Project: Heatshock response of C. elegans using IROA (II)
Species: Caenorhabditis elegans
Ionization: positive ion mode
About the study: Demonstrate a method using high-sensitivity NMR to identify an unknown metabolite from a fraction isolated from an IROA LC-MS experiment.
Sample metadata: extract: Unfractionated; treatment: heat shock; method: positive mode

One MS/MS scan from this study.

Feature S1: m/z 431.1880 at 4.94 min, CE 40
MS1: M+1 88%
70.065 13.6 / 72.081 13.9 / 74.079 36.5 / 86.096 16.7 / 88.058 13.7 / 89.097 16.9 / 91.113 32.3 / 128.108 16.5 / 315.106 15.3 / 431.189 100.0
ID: Small ions: 86.096 C5H12N+, 72.081 C4H10N+, 70.065 C4H8N+. Commonly read as 86.096 (leucine or isoleucine immonium), 70.065 (proline immonium), though other structures fit. Formula: undetermined. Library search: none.
